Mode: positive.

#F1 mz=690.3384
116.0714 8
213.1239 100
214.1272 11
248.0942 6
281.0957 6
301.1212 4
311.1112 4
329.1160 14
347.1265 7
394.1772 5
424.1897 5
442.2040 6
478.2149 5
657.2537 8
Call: By mass alone: 116.0714 C5H10NO2+. No formula scored well. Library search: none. tR 3.8 min.

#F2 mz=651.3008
166.0870 33 C9H12NO2+
313.1183 22 C17H17N2O4+
337.1190 100 C19H17N2O4+
338.1252 42
339.1335 72
369.1472 23 C20H21N2O5+
371.1620 30 C20H23N2O5+
385.1405 19 C20H21N2O6+
478.1975 94 C26H28N3O6+ (loss of C8H15NO3)
479.2033 46
510.2212 30
619.2762 69 C33H39N4O8+ (loss of CH4O)
620.2795 28
651.2993 18 precursor
Call: C34H43N4O9+; most likely C34H42N4O9 as [M+H]+. No structure assigned. (p = 0.88). tR 4.1 min.
Ranked candidates for C34H42N4O9 [M+H]+: 17% COC(=O)C1C(=O)c2c([nH]c(CC3NC(=O)C(C)=C3CCO)c2C)C1c1[nH]c(CC2NC(=O)C(CCO)=C2C)c(C)c1CCC(=O)O (in silico); 83% something else

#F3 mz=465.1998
95.0512 6
110.0719 43
120.0805 9 C8H10N+
133.0310 13
147.1185 6 C11H15+
150.0575 20
156.0772 61
343.1598 6
344.1731 24
345.1737 6
420.2852 7
462.2881 7
463.2393 12
465.2011 100 precursor
Call: Ion formula probably C24H30N2NaO6+. This ion alone may not settle the call. (p = 0.68). tR 4.2 min.

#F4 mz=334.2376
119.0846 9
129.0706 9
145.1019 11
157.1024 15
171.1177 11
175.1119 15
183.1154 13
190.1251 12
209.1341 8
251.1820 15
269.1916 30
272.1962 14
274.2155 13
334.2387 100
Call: Ion formula probably C20H32NO3+. tR 4.5 min.

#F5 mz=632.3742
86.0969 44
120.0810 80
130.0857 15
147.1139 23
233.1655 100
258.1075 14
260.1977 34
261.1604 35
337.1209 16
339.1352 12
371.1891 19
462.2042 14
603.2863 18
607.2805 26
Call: By mass alone: 120.0810 C8H10N+, 86.0969 C5H12N+. Possible markers: 120.0810 (phenylalanine immonium), 86.0969 (leucine or isoleucine immonium). No formula scored well. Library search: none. tR 4.5 min.

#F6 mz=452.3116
110.0712 49 C5H8N3+
111.0758 6
120.0833 7
140.0716 11 C7H10NO2+
144.1012 20
156.0778 49 C6H10N3O2+
347.1815 6
406.3051 37 C23H40N3O3+ (loss of CH2O2)
407.3070 12
408.3148 6
409.3262 6
449.2636 8
450.2984 12
452.3137 100 precursor
Call: C24H42N3O5+; most likely C24H41N3O5 as [M+H]+. No structure assigned. Class: Carboxylic acids and derivatives. (p = 0.88). tR 4.6 min.
Ranked candidates for C24H41N3O5 [M+H]+: 12% O=C(O)CCCCCCCCCCCCCCCCC(=O)NC(Cc1cnc[nH]1)C(=O)O (in silico); 4% O=C(CCCCCCCC1OC1CCCCCCCCO)NC(Cc1cnc[nH]1)C(=O)O (in silico); 84% something else

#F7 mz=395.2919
147.0818 58 C10H11O+
151.0775 27
157.1026 36 C12H13+
163.0772 50 C10H11O2+
175.0769 38 C11H11O2+
175.1143 37
203.1084 33 C13H15O2+ (loss of C9H24N2O2)
245.1895 50 C17H25O+ (loss of C5H14N2O3)
255.1748 28
273.1853 54
330.2451 100 C21H32NO2+ (loss of CH7NO2)
359.2706 77 C22H35N2O2+ (loss of 2 H2O)
360.2569 43 C22H34NO3+ (loss of H2O + NH3)
377.2797 74 C22H37N2O3+ (loss of H2O)
Call: Ion formula probably C22H39N2O4+. A better scan would help confirm this. (p = 0.76). tR 5.0 min.

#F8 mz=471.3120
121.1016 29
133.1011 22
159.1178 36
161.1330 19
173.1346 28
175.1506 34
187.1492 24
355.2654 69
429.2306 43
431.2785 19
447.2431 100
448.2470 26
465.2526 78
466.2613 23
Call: By mass alone: 161.1330 C12H17+, 159.1178 C12H15+, 121.1016 C9H13+. No formula scored well. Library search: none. tR 5.2 min.

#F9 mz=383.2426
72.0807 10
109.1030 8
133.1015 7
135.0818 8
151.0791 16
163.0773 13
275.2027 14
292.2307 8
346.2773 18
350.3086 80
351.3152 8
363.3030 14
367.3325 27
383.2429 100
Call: By mass alone: 135.0818 C9H11O+, 133.1015 C10H13+, 72.0807 C4H10N+. No formula scored well. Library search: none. tR 5.4 min.

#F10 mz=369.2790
95.0863 45 C7H11+
121.1010 36 C9H13+
131.0877 58
133.1031 78
145.1027 75 C11H13+
147.1173 71 C11H15+
159.1188 100
161.1355 68
171.1175 48 C13H15+ (loss of C12H22O2)
173.1332 85 C13H17+ (loss of C12H20O2)
185.1341 58 C14H17+ (loss of C11H20O2)
187.1512 42
213.1644 43 C16H21+ (loss of C9H16O2)
319.1438 40
Call: C25H37O2+; most likely C25H40O4 as [M+H-2H2O]+. No structure assigned. A better scan would help confirm this. (p = 0.79). tR 5.8 min.

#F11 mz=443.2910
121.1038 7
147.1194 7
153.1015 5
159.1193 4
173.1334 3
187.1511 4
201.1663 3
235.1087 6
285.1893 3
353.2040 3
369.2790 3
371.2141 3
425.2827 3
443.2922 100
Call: By mass alone: 173.1334 C13H17+. No formula scored well. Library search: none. tR 5.9 min.

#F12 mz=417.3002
97.1008 8 C7H13+
106.0509 68 C3H8NO3+
116.0341 18 C4H6NO3+
135.1193 9
145.0619 100 C5H9N2O3+
146.0664 12
149.1308 9
163.0746 27
237.2237 47 C16H29O+ (loss of C5H12N2O5)
238.2276 13
266.2514 46
312.2514 8
353.2008 11
381.2769 7 C21H37N2O4+ (loss of 2 H2O)
Call: C21H41N2O6+; most likely C21H40N2O6 as [M+H]+. No structure assigned. A better scan would help confirm this. (p = 0.81). tR 6.5 min.
Ranked candidates for C21H40N2O6 [M+H]+: 12% CCCCCCCCCCCCCC(O)CC(=O)NCC(=O)NC(CO)C(=O)O (in silico); 5% CC(C)CCCCCCCCCCC(O)CC(=O)NCC(=O)NC(CO)C(=O)O (in silico); 83% something else

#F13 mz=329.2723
81.0703 56 C6H9+
93.0710 32 C7H9+
95.0862 96 C7H11+
107.0859 35 C8H11+
109.1022 100 C8H13+
121.1030 57
123.1185 29 C9H15+
133.1034 41
135.1193 46
145.1036 24
147.1192 30
161.1350 34
261.2254 27
279.2356 28
Call: A weak lead: FA 18:1;O2 methyl ester, C19H36O4, [M+H]+. (p = 0.59). tR 6.7 min.

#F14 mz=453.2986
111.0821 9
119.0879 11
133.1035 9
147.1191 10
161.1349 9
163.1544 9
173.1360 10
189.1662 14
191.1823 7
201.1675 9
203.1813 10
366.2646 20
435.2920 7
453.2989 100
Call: Ion formula probably C29H41O4+. A better scan would help confirm this. tR 6.8 min.

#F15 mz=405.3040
133.1029 14 C10H13+
145.1030 53 C11H13+
149.1343 25 C11H17+
159.1191 15
199.1496 24 C15H19+
201.1660 20 C15H21+
213.1660 17 C16H21+ (loss of C9H20O4)
215.1823 25
309.2619 100
310.2631 15
337.2568 30
355.2666 45 C24H35O2+ (loss of CH6O2)
356.2720 14
369.2840 20
Call: Tentatively methyl (3alpha)-3-hydroxy-12-oxocholan-24-oate, COC(=O)CCC(C)C1CCC2C3CCC4CC(O)CCC4(C)C3CC(=O)C12C (C25H40O4, [M+H]+). (p = 0.53). tR 6.8 min.
Ranked candidates for C25H40O4 [M+H]+: 53% methyl (3alpha)-3-hydroxy-12-oxocholan-24-oate, COC(=O)CCC(C)C1CCC2C3CCC4CC(O)CCC4(C)C3CC(=O)C12C; 9% COC1CCC2(C)C(CCC3C2CC(=O)C2(C)C(C(C)CCC(=O)O)CCC32)C1; 8% COC(=O)CCC(C)C1CCC2C3CCC4CCCCC4(C)C3C(O)C(=O)C12C; 4% COC(=O)CCC(C)C1CCC2C3C(=O)CC4CC(O)CCC4(C)C3CCC12C; 26% something else

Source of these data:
Sample origin: Mus musculus
MS platform: maXis
Preparation in this study: C18 reversed-phase UHPLC, Bruker maXis Impact QTOF, positive polarity LC-MS/MS.
Study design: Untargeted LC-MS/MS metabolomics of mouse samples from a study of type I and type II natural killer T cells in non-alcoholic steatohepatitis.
This injection: method: C18 reversed-phase UHPLC, positive mode, maXis Impact
Data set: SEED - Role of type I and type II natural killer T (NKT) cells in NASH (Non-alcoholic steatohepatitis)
